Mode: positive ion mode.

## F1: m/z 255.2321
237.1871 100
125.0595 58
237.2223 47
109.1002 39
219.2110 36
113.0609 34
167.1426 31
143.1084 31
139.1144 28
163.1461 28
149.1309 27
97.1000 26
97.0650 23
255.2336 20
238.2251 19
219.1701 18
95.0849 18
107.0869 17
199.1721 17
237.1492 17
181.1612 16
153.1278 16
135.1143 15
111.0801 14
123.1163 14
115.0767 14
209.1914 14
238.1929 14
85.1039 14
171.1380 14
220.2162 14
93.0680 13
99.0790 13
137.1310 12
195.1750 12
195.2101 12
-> The ion is C16H31O2+. RT = 6.1 min

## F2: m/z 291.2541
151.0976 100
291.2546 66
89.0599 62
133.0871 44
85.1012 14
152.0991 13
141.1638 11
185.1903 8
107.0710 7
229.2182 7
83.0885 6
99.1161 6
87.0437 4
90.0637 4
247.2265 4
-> The ion is C16H35O4+. This scan alone may not settle the call. RT = 6.3 min

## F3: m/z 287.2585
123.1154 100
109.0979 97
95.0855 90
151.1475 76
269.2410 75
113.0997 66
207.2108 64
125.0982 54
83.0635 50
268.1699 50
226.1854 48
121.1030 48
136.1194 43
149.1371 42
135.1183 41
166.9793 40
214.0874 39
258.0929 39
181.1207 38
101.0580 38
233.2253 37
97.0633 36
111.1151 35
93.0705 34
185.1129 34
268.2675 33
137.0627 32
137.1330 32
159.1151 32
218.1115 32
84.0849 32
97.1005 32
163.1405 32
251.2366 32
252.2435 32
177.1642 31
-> Tentative composition C17H35O3+. RT = 6.2 min

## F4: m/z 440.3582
423.3307 100 C22H47O7+ loss of NH3
440.3586 34 C22H50NO7+ (precursor)
424.3387 33
133.0868 31 C6H13O3+
283.1744 16 C12H27O7+ loss of C10H23N
89.0591 13 C4H9O2+
229.2184 11
425.3397 10
185.1903 8 C12H25O+
379.3037 8 C20H43O6+ loss of C2H7NO
141.1620 7
99.1164 7 C7H15+
177.1114 6 C8H17O4+
178.1180 6
125.0951 5 C8H13O+
273.2459 5
239.1459 5
380.3157 5
421.2524 5
230.2188 5
405.3400 4
421.3610 4
-> Tentatively CCCCCCCCCCOCCOCCOCCOCCOCCOCCO or a related isomer (C22H46O7, [M+NH4]+). RT = 6.3 min.
Ranked candidates for C22H46O7 [M+NH4]+: CCCCCCCCCCOCCOCCOCCOCCOCCOCCO: 57%; CC(C)CCCCCCCOCCOCCOCCOCCOCCOCCO: 5%; CCCCCC(CCC)COCCOCCOCCOCCOCCOCCO: 3%; other: 35%

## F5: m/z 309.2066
291.1964 100 C18H27O3+ loss of H2O
193.1226 59 C12H17O2+ loss of C6H12O2
165.0908 54 C10H13O2+ loss of C8H16O2
293.2109 13
309.2050 13 C18H29O4+ (precursor)
292.1995 12
125.0974 12
194.1270 12
107.0863 10 C8H11+
179.1057 10 C11H15O2+ loss of C7H14O2
263.2061 9
151.1133 9
109.1033 9
121.1014 8 C9H13+ loss of C9H16O4
93.0702 8 C7H9+
137.1348 7
153.0925 7
133.1035 6
127.1132 6
135.0813 6 C9H11O+ loss of C9H18O3
155.1038 6
181.1223 6 C11H17O2+ loss of C7H12O2
95.0862 6 C7H11+
171.1101 5
167.1051 5
166.0928 4
275.2015 4
245.1870 4
113.0966 4 C7H13O+ loss of C11H16O3
-> Tentatively the lipid FA 18:4;O2 (C18H28O4, [M+H]+). RT = 6.1 min

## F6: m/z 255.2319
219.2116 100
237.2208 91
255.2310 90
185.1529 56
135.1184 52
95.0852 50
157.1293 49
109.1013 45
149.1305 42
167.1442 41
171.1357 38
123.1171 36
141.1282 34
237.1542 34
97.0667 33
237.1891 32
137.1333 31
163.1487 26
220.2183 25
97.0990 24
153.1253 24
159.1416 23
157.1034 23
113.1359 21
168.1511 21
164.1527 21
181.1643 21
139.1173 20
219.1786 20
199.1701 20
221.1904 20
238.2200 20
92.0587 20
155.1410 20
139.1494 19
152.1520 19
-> The ion is C16H31O2+. RT = 6.2 min

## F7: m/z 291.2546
151.0980 100
89.0605 87
291.2545 58 C16H35O4+ (precursor)
133.0869 42
99.1179 13
85.1010 13 C6H13+
229.2184 10
152.1011 9
141.1631 7 C10H21+ loss of C6H14O4
90.0636 7
185.1909 7 C12H25O+ loss of C4H10O3
107.0710 6 C4H11O3+ loss of C12H24O
134.0912 5
-> Ion C16H35O4+, likely [M+H]+ of C16H34O4; structure open. This scan alone may not settle the call. RT = 6.3 min.
Ranked candidates for C16H34O4 [M+H]+: 2-[2-(2-decoxyethoxy)ethoxy]ethanol, CCCCCCCCCCOCCOCCOCCO: 24%; 2-[2-[2-(3-methylnonoxy)ethoxy]ethoxy]ethanol, CCCCCCC(C)CCOCCOCCOCCO: 4%; 2-[2-[2-(2-methylnonoxy)ethoxy]ethoxy]ethanol, CCCCCCCC(C)COCCOCCOCCO: 3%; other: 69%

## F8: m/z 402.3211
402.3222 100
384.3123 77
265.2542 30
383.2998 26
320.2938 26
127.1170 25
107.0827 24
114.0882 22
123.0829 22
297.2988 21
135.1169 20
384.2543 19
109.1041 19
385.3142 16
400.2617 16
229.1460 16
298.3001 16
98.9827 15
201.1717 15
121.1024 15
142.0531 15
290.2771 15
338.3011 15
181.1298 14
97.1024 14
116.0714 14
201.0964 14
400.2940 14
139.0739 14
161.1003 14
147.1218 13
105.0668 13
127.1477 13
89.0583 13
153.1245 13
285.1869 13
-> Tentative composition C22H44NO5+. RT = 6.1 min

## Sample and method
Listed for the study as a whole: Homo sapiens, environmental samples
Acquired on: maXis
Study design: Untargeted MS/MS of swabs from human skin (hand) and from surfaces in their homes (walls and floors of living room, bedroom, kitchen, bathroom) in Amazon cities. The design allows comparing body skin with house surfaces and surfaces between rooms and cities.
Preparation in this study: Swab samples extracted and analysed by LC-MS/MS on a maXis QTOF instrument; samples run in 96-well plates.
Material: house wall surface
Title: Amazon skin and environmental samples
